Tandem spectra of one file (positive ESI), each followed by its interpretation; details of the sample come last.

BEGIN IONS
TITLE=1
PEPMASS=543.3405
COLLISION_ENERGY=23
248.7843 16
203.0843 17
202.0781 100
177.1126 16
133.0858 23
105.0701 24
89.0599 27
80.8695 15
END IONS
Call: Unassigned. Retention 26.6 min.

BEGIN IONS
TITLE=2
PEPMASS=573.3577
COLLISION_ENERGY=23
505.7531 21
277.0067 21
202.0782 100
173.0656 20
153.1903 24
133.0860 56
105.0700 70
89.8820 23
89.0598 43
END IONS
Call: No annotation. The spectrum may be mixed. Retention 26.7 min.

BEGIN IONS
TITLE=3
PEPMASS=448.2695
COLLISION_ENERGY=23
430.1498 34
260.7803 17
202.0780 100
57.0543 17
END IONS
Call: Tentative composition C25H38NO6+. Retention 27.3 min.

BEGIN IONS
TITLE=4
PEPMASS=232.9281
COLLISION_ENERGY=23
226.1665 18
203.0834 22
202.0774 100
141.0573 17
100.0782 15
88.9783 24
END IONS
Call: Tentative composition C5H3ClNaO5S+. This ion alone may not settle the call. The spectrum may be mixed. Retention 28.4 min.

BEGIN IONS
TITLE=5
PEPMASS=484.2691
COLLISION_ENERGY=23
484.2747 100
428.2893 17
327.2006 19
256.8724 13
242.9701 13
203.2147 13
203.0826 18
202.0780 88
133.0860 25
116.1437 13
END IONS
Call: Not annotated. Retention 27.1 min.

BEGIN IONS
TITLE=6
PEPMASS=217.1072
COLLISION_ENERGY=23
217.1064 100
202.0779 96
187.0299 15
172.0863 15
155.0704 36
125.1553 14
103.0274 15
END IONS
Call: No annotation. The spectrum may be mixed. Retention 28.8 min.

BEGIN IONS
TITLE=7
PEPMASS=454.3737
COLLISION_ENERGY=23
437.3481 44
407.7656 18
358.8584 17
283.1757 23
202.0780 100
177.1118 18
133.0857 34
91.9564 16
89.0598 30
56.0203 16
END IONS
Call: Tentative composition C23H52NO7+. Retention 26.8 min.

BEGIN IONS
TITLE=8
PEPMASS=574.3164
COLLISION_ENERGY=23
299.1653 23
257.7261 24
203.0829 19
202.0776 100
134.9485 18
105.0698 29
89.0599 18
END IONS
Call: No confident match or formula. The spectrum may be mixed. Retention 26.7 min.

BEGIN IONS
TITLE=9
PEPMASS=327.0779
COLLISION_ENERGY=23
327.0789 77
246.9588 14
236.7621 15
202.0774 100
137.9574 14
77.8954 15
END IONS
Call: Tentative formulas, best first: C18H16O4P+ (39% of fragment height). Retention 29.7 min.

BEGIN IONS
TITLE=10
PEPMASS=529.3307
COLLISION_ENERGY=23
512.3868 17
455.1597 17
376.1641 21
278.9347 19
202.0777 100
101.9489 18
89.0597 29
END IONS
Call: Tentative formulas, best first: C35H45O4+ (42% of fragment height). The spectrum may be mixed. Retention 26.7 min.

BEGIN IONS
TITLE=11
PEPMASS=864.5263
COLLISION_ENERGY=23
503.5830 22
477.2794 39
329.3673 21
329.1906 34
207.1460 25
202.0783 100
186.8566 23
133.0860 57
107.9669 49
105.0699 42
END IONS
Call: No confident match or formula. Retention 26.8 min.

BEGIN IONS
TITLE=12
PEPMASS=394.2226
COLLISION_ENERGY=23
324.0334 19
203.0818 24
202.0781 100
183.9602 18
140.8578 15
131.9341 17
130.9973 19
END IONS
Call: Tentative formulas, best first: C21H32NO6+ (40% of fragment height). Retention 29.4 min.

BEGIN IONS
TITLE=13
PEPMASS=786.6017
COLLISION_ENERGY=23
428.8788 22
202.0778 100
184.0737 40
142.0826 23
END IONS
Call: Tentative composition C44H85NO8P+. Retention 26.4 min.
Fragment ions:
- 184.0737 C5H15NO4P+

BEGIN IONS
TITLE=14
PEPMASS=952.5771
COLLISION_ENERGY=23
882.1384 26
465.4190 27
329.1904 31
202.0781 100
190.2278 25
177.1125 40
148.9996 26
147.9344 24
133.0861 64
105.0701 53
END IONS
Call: Unknown. Retention 26.8 min.

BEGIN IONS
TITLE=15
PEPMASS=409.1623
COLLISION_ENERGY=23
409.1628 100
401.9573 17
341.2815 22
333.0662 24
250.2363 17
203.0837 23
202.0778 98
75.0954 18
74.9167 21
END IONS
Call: Tentative composition C22H26NaO6+. Retention 26.1 min.

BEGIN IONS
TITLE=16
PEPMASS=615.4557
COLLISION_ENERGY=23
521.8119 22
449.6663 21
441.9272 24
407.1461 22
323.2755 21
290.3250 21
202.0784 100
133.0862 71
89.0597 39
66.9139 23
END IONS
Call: No confident match or formula. Retention 27.0 min.

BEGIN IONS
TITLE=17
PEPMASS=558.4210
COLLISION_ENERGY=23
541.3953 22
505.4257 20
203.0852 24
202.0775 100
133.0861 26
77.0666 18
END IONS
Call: Neutral losses: NH3 to 541.3953. Retention 26.5 min.

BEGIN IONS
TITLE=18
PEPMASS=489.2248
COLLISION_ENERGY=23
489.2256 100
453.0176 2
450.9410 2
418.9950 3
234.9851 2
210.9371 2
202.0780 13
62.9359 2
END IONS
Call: Tentative formulas, best first: C31H34FO2S+ (39% of fragment height). Retention 27.0 min.

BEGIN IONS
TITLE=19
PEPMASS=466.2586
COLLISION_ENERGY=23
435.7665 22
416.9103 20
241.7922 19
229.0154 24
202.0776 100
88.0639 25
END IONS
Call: Tentative formulas, best first: C28H36NO5+ (44% of fragment height). Retention 28.9 min.

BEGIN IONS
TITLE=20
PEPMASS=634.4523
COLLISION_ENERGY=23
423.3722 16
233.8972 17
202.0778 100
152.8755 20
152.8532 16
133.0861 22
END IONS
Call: [M+NH4]+ of C33H60O10; best candidate, uncertain: Nonoxynol-9, CCCCCCCCCc1ccc(OCCOCCOCCOCCOCCOCCOCCOCCOCCO)cc1. Retention 26.8 min.
Fragment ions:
- 133.0861 C6H13O3+
Possible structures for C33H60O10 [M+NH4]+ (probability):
- 0.53 Nonoxynol-9, CCCCCCCCCc1ccc(OCCOCCOCCOCCOCCOCCOCCOCCOCCO)cc1
- 0.47 something else

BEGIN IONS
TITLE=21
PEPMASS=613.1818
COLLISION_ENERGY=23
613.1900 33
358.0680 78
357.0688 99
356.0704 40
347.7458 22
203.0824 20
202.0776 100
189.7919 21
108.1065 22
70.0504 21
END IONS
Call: Tentative formulas, best first: C33H29N2O10+ (59% of fragment height). Retention 27.5 min.

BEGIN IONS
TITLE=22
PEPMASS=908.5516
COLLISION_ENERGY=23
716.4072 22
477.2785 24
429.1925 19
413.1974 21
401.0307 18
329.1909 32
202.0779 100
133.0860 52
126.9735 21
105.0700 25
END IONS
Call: Not annotated. Retention 26.8 min.

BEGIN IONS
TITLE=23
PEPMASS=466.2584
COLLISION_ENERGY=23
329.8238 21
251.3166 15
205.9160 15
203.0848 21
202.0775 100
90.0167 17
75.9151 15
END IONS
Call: Tentative formulas, best first: C28H36NO5+ (42% of fragment height). Retention 29.5 min.

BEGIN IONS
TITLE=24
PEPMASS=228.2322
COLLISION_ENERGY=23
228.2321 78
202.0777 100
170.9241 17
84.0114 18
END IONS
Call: Tentative composition C14H30NO+. Much of the strong signal is not assigned to this ion. Retention 29.5 min.

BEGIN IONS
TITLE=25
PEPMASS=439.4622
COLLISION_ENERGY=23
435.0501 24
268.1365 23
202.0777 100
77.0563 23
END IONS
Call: Tentative composition C28H59N2O+. Retention 27.6 min.

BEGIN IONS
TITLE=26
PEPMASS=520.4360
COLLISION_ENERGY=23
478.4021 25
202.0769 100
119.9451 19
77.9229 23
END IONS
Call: Tentative composition C32H58NO4+. The spectrum may be mixed. Retention 27.1 min.

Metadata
Organism: Homo sapiens
MS platform: Thermo Orbitrap Exploris 240
Time: 24 hours post infection
Material: cultured fibroblast cells
Strain: HFF-hTERT fibroblasts
Treatment: HCMV infection (TB40/E-GFP)
Sample: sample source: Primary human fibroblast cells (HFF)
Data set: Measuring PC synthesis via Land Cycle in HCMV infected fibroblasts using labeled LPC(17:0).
